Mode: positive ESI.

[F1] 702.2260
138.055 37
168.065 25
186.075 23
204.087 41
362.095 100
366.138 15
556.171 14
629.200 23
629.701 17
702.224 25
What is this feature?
Unassigned. tR 0.2 min.

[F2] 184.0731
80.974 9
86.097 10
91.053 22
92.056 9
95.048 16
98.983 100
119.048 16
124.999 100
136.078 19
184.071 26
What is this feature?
The ion is C5H15NO4P+. This scan alone may not settle the call. Confidence 0.97. tR 0.3 min.
Peaks: 184.071 C5H15NO4P+ (precursor); 124.999 C2H6O4P+ loss of C3H9N; 98.983 H4O4P+ loss of C5H11N; 86.097 C5H12N+ loss of H3PO4; 80.974 H2O3P+

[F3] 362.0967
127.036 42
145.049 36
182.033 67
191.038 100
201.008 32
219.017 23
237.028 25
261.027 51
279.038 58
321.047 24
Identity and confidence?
Precursor loses C6H12O6 to 182.033. tR 0.3 min.

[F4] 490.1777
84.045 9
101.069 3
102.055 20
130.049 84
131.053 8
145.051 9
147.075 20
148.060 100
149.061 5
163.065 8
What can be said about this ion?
Reads as magnesium adduct ion (MgC17H30N4O11+). Confidence 0.56. tR 0.4 min.

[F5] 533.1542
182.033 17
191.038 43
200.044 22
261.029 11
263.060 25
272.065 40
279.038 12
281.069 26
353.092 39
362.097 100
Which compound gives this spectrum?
Formula candidates: C20H29N4O11S+ 0.16. Precursor loses C6H12O6 to 353.092. tR 0.4 min.

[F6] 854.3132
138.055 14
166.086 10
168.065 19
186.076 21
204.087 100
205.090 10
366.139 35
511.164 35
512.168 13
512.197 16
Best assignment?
Glycan LNFP I, CC(=O)NC1C(OC2C(O)C(CO)OC(OC3C(CO)OC(O)C(O)C3O)C2O)OC(CO)C(O)C1OC1OC(CO)C(O)C(O)C1OC1OC(C)C(O)C(O)C1O or a close isomer (C32H55NO25, [M+H]+). Class: Organooxygen compounds. This scan alone may not settle the call. Confidence 0.90. tR 0.5 min.
Peaks: 512.197 C20H34NO14+; 511.164 C20H31O15+; 366.139 C14H24NO10+; 204.087 C8H14NO5+; 186.076 C8H12NO4+; 168.065 C8H10NO3+; 166.086 C9H12NO2+; 138.055 C7H8NO2+
Ranked candidates for C32H55NO25 [M+H]+: 5% CC(=O)NC1C(OC2C(CO)OC(OC3C(CO)OC(O)C(O)C3O)C(O)C2O)OC(CO)C(OC2OC(CO)C(O)C(O)C2O)C1OC1OC(C)C(O)C(O)C1O; 5% Glycan LNFP III, CC(=O)NC1C(OC2C(O)C(CO)OC(OC3C(CO)OC(O)C(O)C3O)C2O)OC(CO)C(OC2OC(CO)C(O)C(O)C2O)C1OC1OC(C)C(O)C(O)C1O; 4% Glycan LNFP I, CC(=O)NC1C(OC2C(O)C(CO)OC(OC3C(CO)OC(O)C(O)C3O)C2O)OC(CO)C(O)C1OC1OC(CO)C(O)C(O)C1OC1OC(C)C(O)C(O)C1O; 4% Lacto-N-fucopentaose-2, CC(=O)NC1C(OC2C(O)C(CO)OC(OC(C(O)CO)C(O)C(O)C=O)C2O)OC(CO)C(OC2OC(C)C(O)C(O)C2O)C1OC1OC(CO)C(O)C(O)C1O; 3% CC(=O)NC1C(OC2C(O)C(CO)OC(OC3C(CO)OC(O)C(O)C3O)C2O)OC(CO)C(OC2OC(C)C(O)C(O)C2O)C1OC1OC(CO)C(O)C(O)C1O; 79% other

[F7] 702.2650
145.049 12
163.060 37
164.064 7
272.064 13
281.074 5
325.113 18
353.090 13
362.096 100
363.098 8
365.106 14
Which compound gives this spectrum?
No annotation. tR 0.6 min.

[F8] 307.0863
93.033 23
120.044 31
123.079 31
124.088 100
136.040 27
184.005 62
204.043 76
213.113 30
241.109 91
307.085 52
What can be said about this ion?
[M+H]+ of C13H14N4O3S, probably Cc1cc(C)nc(NS(=O)(=O)c2ccc(NC=O)cc2)n1. Class: Benzene and substituted derivatives. Confidence 0.71. tR 2.6 min.
Peaks: 307.085 C13H15N4O3S+ (precursor); 241.109 C13H13N4O+ loss of H2O2S; 213.113 C12H13N4+ loss of CH2O3S; 184.005 C5H4N4O2S+•; 136.040 C7H6NO2+; 124.088 C6H10N3+; 123.079 C6H9N3+•; 120.044 C7H6NO+; 93.033 C6H5O+
Ranked candidates for C13H14N4O3S [M+H]+: 71% Cc1cc(C)nc(NS(=O)(=O)c2ccc(NC=O)cc2)n1; 29% other

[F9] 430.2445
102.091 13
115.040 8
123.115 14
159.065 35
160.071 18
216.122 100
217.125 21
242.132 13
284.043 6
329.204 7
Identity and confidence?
Ion formula probably C21H36NO8+. This scan alone may not settle the call. tR 3.4 min.

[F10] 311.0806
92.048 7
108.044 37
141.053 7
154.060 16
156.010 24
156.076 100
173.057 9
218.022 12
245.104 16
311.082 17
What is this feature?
[M+H]+ of C12H14N4O4S, probably Sulfadimethoxine, COc1cc(NS(=O)(=O)c2ccc(N)cc2)nc(OC)n1. Confidence 0.77. tR 3.8 min.
Peaks: 311.082 C12H15N4O4S+ (precursor); 245.104 C12H13N4O2+ loss of H2O2S; 218.022 C6H8N3O4S+ loss of C6H7N; 156.076 C6H10N3O2+; 156.010 C4H4N4OS+•; 108.044 C6H6NO+
Ranked candidates for C12H14N4O4S [M+H]+: 77% Sulfadimethoxine, COc1cc(NS(=O)(=O)c2ccc(N)cc2)nc(OC)n1; 9% sulphamoprine, COc1cc(OC)nc(NS(=O)(=O)c2ccc(N)cc2)n1; 5% Sulfadoxine, COc1ncnc(NS(=O)(=O)c2ccc(N)cc2)c1OC; 9% other

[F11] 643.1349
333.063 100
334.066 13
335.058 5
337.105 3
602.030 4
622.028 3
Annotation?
Ion formula probably C24H28N8NaO8S2+. Confidence 0.79. tR 3.9 min.

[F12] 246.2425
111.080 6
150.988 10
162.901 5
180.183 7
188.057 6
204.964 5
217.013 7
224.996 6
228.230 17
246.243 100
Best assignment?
Ion formula probably C14H32NO2+. This scan alone may not settle the call. tR 4.6 min.

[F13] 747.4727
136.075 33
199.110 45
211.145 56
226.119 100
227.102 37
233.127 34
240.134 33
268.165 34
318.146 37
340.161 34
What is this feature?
No confident match or formula. tR 4.7 min.

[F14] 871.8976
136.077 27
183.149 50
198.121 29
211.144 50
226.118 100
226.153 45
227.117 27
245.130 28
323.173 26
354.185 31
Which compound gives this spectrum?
Unassigned. tR 5.0 min.

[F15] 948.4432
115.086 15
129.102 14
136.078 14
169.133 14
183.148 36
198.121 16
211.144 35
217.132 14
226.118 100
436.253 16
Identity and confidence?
By mass alone: 129.102 C6H13N2O+, 115.086 C5H11N2O+. tR 5.0 min.

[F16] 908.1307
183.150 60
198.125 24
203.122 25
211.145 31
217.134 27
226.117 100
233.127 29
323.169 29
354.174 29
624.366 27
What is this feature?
Unassigned. tR 5.2 min.

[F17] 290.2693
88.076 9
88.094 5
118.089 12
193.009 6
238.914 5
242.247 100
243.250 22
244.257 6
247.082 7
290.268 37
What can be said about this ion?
Ion formula probably C16H36NO3+. This scan alone may not settle the call. Confidence 0.89. tR 5.4 min.
Peaks: 290.268 C16H36NO3+ (precursor); 242.247 C15H32NO+ loss of CH4O2; 88.076 C4H10NO+

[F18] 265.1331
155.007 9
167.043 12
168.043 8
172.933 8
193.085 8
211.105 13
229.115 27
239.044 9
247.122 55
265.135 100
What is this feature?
Ion formula probably C17H17N2O+. This scan alone may not settle the call. tR 6.1 min.

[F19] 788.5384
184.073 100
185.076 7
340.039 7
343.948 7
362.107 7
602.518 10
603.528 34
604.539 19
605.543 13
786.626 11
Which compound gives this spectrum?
The ion is C42H79NO10P+. Class: Glycerophospholipids. This scan alone may not settle the call. Confidence 0.93. tR 6.3 min.
Peaks: 184.073 C5H15NO4P+

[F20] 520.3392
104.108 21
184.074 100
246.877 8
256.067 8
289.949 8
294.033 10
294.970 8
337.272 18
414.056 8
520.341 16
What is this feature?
Likely formula C26H50NO7P ([M+H]+, ion C26H51NO7P+). Class: Glycerophospholipids. Confidence 0.80. tR 6.4 min.
Peaks: 520.341 C26H51NO7P+ (precursor); 184.074 C5H15NO4P+

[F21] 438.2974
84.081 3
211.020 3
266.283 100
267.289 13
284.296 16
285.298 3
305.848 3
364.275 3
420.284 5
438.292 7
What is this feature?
A weak lead: LPE O-16:1, C21H44NO6P, [M+H]+. This scan alone may not settle the call. Confidence 0.57. tR 6.7 min.
Peaks: 284.296 C18H38NO+; 266.283 C18H36N+

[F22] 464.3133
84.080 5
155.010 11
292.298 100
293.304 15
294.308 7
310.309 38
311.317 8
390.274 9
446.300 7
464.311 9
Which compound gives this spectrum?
Likely formula C23H46NO6P ([M+H]+, ion C23H47NO6P+). Class: Glycerophospholipids. This scan alone may not settle the call. Confidence 0.76. tR 6.8 min.
Peaks: 464.311 C23H47NO6P+ (precursor); 292.298 C20H38N+; 155.010 C3H8O5P+; 84.080 C5H10N+

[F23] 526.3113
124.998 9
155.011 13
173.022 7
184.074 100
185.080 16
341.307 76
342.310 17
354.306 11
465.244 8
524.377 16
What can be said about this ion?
The ion is C24H49NO9P+. This scan alone may not settle the call. tR 7.1 min.

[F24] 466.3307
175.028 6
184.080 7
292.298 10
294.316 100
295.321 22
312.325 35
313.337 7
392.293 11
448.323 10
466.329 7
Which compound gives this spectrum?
Likely the lipid LPE O-18:1 (C23H48NO6P, [M+H]+). Confidence 0.74. tR 7.3 min.
Peaks: 466.329 C23H49NO6P+ (precursor); 392.293 C20H43NO4P+ loss of C3H6O2; 312.325 C20H42NO+; 294.316 C20H40N+

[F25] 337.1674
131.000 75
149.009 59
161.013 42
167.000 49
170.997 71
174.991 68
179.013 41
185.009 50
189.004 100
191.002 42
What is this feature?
Reads as metal adduct ion. Confidence 0.71. tR 8.1 min.

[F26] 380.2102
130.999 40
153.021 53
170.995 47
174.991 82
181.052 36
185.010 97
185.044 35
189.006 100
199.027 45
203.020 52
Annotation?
Reads as metal adduct ion. Confidence 0.60. tR 8.5 min.

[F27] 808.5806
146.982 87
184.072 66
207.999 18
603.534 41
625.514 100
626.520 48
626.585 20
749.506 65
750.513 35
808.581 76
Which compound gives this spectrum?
The ion is C44H84NNaO8P+. Class: Glycerophospholipids. Confidence 0.95. tR 8.5 min.
Peaks: 808.581 C44H84NNaO8P+ (precursor); 750.513 C41H76NaO8P+•; 749.506 C41H75NaO8P+ loss of C3H9N; 207.999 C3H8NNaO6P+; 146.982 C2H5NaO4P+

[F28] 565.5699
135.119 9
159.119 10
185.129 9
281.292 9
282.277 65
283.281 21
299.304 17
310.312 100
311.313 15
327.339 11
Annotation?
Tentatively N-[2-(hexadecanoylamino)ethyl]octadecanamide, CCCCCCCCCCCCCCCCCC(=O)NCCNC(=O)CCCCCCCCCCCCCCC or a related isomer (C36H72N2O2, [M+H]+). This scan alone may not settle the call. Confidence 0.68. tR 9.2 min.
Peaks: 327.339 C20H43N2O+; 310.312 C20H40NO+; 299.304 C18H39N2O+; 185.129 C9H17N2O2+
Ranked candidates for C36H72N2O2 [M+H]+: 68% N-[2-(hexadecanoylamino)ethyl]octadecanamide, CCCCCCCCCCCCCCCCCC(=O)NCCNC(=O)CCCCCCCCCCCCCCC; 32% other

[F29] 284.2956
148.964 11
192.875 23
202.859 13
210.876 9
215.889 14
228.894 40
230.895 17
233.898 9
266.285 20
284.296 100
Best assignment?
Ion formula probably C18H38NO+. tR 9.3 min.

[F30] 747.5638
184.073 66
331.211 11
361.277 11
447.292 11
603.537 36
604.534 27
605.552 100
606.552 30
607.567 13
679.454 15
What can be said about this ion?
Formula candidates: C40H80N2O8P+ 0.27. tR 9.4 min.

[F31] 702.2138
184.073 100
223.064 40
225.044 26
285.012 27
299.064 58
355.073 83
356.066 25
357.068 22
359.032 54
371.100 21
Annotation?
Reads as siloxane background ion. Confidence 0.95. tR 9.5 min.

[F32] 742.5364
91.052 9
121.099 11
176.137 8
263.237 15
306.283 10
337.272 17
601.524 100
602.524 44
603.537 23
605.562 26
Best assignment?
The ion is C41H77NO8P+. tR 9.7 min.

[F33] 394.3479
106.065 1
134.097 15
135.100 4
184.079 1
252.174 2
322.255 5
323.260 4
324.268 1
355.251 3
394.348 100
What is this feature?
Tentatively DODPA, CC(C)(C)CC(C)(C)c1ccc(Nc2ccc(C(C)(C)CC(C)(C)C)cc2)cc1 (C28H43N, [M+H]+). This scan alone may not settle the call. Confidence 0.65. tR 9.9 min.
Peaks: 394.348 C28H44N+ (precursor); 324.268 C23H34N+ loss of C5H10; 323.260 C23H33N+•; 252.174 C18H22N+; 134.097 C9H12N+; 106.065 C7H8N+
Ranked candidates for C28H43N [M+H]+: 65% DODPA, CC(C)(C)CC(C)(C)c1ccc(Nc2ccc(C(C)(C)CC(C)(C)C)cc2)cc1; 4% CCC(C)CC(C)(C)c1ccc(Nc2ccc(C(C)(C)CC(C)(C)C)cc2)cc1; 31% other

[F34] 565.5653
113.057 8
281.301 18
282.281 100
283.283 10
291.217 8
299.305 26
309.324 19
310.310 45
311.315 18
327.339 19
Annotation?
The ion is C36H73N2O2+. This scan alone may not settle the call. tR 9.9 min.

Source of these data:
Source: Homo sapiens
Acquired on: maXis
Sample: extract: methanol-water (4:1); material: breast milk; method: positive ESI, C18 RP-UPLC, maXis Impact, 5 uL injection; clinical group: healthy
Accession: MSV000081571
